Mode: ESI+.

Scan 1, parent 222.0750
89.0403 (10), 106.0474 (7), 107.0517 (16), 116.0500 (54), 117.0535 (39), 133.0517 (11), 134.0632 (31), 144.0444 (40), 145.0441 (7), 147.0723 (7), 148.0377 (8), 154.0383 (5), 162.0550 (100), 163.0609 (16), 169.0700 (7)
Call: Mass differences fit C2H4O2 to 162.0550. Formula candidates: C11H12NO4+ 0.64. If right, neutral C11H11NO4, [M+H]+. Under C11H12NO4+: fragments: 162.0550 C9H8NO2+, 144.0444 C9H6NO+, 116.0500 C8H6N+. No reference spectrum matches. Eluted at 3.5 min.

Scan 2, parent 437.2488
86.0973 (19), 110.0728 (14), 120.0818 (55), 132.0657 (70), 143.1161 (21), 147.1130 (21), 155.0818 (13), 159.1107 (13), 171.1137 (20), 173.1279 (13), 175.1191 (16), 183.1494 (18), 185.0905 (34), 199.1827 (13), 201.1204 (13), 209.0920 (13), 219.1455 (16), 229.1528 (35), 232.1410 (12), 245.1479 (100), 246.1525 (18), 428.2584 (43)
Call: Fragments with one fitting formula: 147.1130 C6H15N2O2+, 132.0657 C5H10NO3+, 120.0818 C8H10N+, 86.0973 C5H12N+. No confident formula. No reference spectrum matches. Eluted at 3.5 min.

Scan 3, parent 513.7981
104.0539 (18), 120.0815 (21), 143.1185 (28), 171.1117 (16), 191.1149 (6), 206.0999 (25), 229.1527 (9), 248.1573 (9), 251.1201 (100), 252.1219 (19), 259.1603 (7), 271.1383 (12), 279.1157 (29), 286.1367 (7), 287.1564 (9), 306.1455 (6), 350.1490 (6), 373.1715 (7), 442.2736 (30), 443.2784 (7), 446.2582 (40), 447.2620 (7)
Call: Fragments with one fitting formula: 143.1185 C7H15N2O+, 120.0815 C8H10N+. No confident formula. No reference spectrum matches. Eluted at 3.5 min.

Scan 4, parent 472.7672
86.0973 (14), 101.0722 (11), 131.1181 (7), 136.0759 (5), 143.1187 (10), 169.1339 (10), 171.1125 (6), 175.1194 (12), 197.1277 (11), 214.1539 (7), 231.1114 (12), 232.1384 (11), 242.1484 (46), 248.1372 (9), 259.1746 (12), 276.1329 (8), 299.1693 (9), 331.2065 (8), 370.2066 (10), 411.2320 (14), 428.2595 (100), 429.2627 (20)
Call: Fragments with one fitting formula: 143.1187 C7H15N2O+, 86.0973 C5H12N+. No confident formula. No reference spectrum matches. Eluted at 3.5 min.

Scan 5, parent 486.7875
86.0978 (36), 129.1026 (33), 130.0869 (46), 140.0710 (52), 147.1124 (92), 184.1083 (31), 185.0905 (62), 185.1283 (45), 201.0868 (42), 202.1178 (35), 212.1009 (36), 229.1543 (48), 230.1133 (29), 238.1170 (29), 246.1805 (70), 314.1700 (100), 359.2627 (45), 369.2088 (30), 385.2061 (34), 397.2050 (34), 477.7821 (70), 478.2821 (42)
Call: Fragments with one fitting formula: 147.1124 C6H15N2O2+, 140.0710 C7H10NO2+, 130.0869 C6H12NO2+, 129.1026 C6H13N2O+. No confident formula. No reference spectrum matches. Eluted at 3.5 min.

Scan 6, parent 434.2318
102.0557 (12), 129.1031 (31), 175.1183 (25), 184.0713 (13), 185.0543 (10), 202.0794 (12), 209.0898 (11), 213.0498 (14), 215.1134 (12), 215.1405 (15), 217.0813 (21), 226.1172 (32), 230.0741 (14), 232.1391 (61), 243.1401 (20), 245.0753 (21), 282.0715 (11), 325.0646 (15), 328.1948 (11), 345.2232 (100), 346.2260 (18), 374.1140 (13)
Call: Fragments with one fitting formula: 129.1031 C6H13N2O+, 102.0557 C4H8NO2+. No confident formula. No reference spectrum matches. Eluted at 3.6 min.

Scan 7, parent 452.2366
86.0985 (9), 100.0773 (58), 102.0540 (7), 120.0818 (73, C8H10N+), 121.0847 (10), 129.1030 (7, C6H13N2O+), 130.0671 (21), 136.0772 (9), 146.0816 (100, C6H12NO3+), 147.0887 (9), 156.0638 (12), 156.1122 (7), 158.0924 (10, C6H12N3O2+), 172.0740 (10), 173.1264 (8), 175.0850 (15), 175.1188 (29), 200.0721 (7, C12H10NO2+), 213.1578 (10), 217.0854 (11), 255.0701 (8), 288.2042 (12)
Call: Best ion formula, uncertain: C22H34N3O7+. This scan alone may not settle the call. (p = 0.84). Eluted at 3.6 min.

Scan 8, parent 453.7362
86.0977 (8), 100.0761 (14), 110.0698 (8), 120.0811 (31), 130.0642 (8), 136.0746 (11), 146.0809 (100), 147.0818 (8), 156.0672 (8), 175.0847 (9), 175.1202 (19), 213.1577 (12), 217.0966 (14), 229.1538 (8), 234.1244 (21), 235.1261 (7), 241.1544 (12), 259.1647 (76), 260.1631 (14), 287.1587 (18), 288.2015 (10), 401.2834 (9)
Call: Fragments with one fitting formula: 146.0809 C6H12NO3+, 120.0811 C8H10N+, 100.0761 C5H10NO+. No confident formula. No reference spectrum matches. Eluted at 3.6 min.

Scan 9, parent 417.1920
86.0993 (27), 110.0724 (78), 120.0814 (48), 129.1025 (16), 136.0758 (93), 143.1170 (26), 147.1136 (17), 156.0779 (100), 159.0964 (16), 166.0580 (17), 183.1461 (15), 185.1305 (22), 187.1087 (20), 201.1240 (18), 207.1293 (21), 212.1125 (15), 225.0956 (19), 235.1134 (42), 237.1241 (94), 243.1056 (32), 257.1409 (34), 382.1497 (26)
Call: Fragments with one fitting formula: 120.0814 C8H10N+. No confident formula. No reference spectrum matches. Eluted at 3.6 min.

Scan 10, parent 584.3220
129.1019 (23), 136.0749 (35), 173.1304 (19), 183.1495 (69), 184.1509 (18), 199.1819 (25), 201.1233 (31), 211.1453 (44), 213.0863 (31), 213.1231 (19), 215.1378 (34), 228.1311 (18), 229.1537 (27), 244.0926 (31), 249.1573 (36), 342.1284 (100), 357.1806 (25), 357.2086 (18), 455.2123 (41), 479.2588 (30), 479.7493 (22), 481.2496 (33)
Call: No confident formula. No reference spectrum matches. Eluted at 3.6 min.

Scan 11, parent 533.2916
86.0986 (14), 112.0766 (17, C6H10NO+), 116.0698 (20), 120.0810 (58, C8H10N+), 136.0739 (18), 166.0862 (19, C9H12NO2+), 171.1122 (17), 183.1096 (13, C4H15N4O4+), 187.0723 (13, C7H11N2O4+), 197.1281 (18, C10H17N2O2+), 201.1222 (26), 215.1388 (42, C10H19N2O3+), 225.1204 (18, C6H17N4O5+), 225.1578 (100), 231.1062 (13), 243.1680 (14), 253.1506 (38, C8H21N4O5+), 254.1543 (13), 263.1358 (36, C9H19N4O5+), 276.1350 (15, C14H18N3O3+), 277.1172 (21), 294.1422 (13)
Call: Best ion formula, uncertain: C27H41N4O7+. This scan alone may not settle the call. (p = 0.71). Eluted at 3.6 min.

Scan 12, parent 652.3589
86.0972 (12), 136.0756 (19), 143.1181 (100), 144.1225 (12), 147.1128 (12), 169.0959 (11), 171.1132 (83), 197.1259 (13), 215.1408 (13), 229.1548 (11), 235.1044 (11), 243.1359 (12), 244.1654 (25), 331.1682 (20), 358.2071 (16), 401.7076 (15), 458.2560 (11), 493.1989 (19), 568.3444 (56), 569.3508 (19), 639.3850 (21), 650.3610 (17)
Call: Fragments with one fitting formula: 147.1128 C6H15N2O2+, 86.0972 C5H12N+. No confident formula. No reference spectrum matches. Eluted at 3.6 min.

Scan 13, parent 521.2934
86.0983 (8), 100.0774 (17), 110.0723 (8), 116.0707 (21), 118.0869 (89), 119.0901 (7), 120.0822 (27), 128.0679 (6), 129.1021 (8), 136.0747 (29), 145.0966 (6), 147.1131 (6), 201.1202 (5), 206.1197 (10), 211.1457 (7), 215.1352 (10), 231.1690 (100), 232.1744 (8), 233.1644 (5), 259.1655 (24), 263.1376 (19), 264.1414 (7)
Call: Fragments with one fitting formula: 147.1131 C6H15N2O2+, 118.0869 C5H12NO2+, 116.0707 C5H10NO2+. No confident formula. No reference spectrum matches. Eluted at 3.6 min.

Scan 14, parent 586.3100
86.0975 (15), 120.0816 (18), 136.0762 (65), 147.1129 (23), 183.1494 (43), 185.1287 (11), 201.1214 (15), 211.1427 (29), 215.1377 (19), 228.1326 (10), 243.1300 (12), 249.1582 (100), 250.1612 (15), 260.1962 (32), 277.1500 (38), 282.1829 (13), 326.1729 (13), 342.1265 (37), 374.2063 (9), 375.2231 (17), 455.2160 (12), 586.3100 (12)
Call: Fragments with one fitting formula: 147.1129 C6H15N2O2+, 136.0762 C8H10NO+, 120.0816 C8H10N+. No confident formula. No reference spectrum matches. Eluted at 3.6 min.

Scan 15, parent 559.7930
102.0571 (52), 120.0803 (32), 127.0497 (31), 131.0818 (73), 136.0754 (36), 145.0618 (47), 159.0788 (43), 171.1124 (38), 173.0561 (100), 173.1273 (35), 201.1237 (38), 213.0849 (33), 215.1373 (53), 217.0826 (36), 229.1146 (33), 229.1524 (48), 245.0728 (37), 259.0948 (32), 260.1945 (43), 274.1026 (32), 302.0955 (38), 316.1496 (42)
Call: Fragments with one fitting formula: 173.0561 C6H9N2O4+, 131.0818 C5H11N2O2+, 127.0497 C5H7N2O2+, 120.0803 C8H10N+. No confident formula. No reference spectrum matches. Eluted at 3.6 min.

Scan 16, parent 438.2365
86.0990 (17), 110.0728 (13), 114.0591 (10), 119.0510 (11), 120.0790 (19), 143.1165 (18), 147.0452 (100, C9H7O2+), 148.0484 (11), 166.0874 (10, C9H12NO2+), 169.1352 (20), 175.1201 (12), 183.1473 (12), 197.1261 (10), 204.1024 (62, C12H14NO2+), 205.1064 (9), 211.1487 (11, C16H19+), 215.1352 (9), 221.1283 (17, C12H17N2O2+), 275.1748 (10, C16H23N2O2+), 291.0663 (21), 292.1967 (9), 348.1229 (10)
Call: [M+H]+ of C25H31N3O4; a weak lead is Dicoumaroyl Spermidine, O=C(C=Cc1ccc(O)cc1)NCCCCNCCCNC(=O)C=Cc1ccc(O)cc1 or something close to it. (p = 0.61). Eluted at 3.6 min.
Structure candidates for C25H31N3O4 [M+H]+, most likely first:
  Dicoumaroyl Spermidine, O=C(C=Cc1ccc(O)cc1)NCCCCNCCCNC(=O)C=Cc1ccc(O)cc1, p=0.24
  Alpertine, CCOC(=O)c1[nH]c2cc(OC)c(OC)cc2c1CCN1CCN(c2ccccc2)CC1, p=0.04
  not listed, p=0.72

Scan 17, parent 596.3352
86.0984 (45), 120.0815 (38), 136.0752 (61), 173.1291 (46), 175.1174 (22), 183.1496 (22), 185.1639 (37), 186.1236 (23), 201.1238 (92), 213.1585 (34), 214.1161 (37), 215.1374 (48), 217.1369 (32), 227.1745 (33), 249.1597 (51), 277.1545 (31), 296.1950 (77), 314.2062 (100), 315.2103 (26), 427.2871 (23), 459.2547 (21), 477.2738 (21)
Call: Fragments with one fitting formula: 173.1291 C8H17N2O2+, 120.0815 C8H10N+. No confident formula. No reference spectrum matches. Eluted at 3.6 min.

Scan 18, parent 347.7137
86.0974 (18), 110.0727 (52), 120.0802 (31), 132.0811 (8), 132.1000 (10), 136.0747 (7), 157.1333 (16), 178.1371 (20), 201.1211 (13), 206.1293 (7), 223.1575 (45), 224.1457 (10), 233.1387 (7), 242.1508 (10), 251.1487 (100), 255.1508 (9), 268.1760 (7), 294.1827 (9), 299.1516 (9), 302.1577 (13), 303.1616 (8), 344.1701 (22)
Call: Fragments with one fitting formula: 132.0811 C9H10N+, 86.0974 C5H12N+. No confident formula. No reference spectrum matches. Eluted at 3.7 min.

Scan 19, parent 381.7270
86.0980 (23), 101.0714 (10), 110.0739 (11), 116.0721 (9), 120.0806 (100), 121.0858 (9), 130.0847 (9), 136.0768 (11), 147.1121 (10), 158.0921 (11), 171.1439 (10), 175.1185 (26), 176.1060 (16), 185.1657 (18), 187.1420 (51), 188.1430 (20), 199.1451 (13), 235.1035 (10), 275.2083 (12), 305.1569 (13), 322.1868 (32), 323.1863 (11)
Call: Fragments with one fitting formula: 158.0921 C6H12N3O2+, 136.0768 C8H10NO+, 120.0806 C8H10N+, 101.0714 C4H9N2O+. No confident formula. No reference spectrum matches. Eluted at 3.7 min.

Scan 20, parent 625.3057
110.0735 (9), 116.0715 (10, C5H10NO2+), 120.0809 (16, C8H10N+), 136.0775 (13), 143.1170 (15), 222.0957 (16), 229.1536 (10), 243.1309 (10, C6H19N4O6+), 251.1386 (14, C13H19N2O3+), 263.1357 (40, C9H19N4O5+), 264.1400 (11), 279.1323 (14), 281.1486 (17), 299.1585 (21), 309.1428 (13), 317.1673 (23), 327.1573 (11, C15H23N2O6+), 335.1819 (11), 341.2183 (14), 540.0054 (16), 622.0286 (100), 623.0288 (38)
Call: C29H45N4O11+; most likely C29H44N4O11 as [M+H]+. No structure assigned. (p = 0.71). Eluted at 3.7 min.

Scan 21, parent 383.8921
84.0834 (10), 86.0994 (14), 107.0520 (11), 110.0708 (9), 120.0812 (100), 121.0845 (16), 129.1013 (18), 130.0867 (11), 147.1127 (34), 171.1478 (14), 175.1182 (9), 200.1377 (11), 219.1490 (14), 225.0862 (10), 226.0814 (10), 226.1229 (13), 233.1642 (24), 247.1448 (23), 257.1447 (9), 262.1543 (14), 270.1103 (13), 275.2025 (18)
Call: Fragments with one fitting formula: 147.1127 C6H15N2O2+, 130.0867 C6H12NO2+, 120.0812 C8H10N+, 110.0708 C5H8N3+. No confident formula. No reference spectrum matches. Eluted at 3.7 min.

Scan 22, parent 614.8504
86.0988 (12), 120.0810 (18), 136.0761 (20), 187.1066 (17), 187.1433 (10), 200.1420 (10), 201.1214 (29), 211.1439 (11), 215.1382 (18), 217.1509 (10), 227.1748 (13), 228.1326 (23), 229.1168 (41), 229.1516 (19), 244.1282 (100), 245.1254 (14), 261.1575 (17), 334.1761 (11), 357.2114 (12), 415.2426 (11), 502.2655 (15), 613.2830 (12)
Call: Fragments with one fitting formula: 136.0761 C8H10NO+, 120.0810 C8H10N+. No confident formula. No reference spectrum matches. Eluted at 3.7 min.

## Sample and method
Species: Mus musculus
MS platform: maXis 4G
Preparation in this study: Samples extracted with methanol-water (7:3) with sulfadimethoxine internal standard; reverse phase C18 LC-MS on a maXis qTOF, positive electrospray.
Sample metadata: material: caecum; extract: methanol-water (7:3); treatment: vehicle
Title: Bile acids gavage experiment
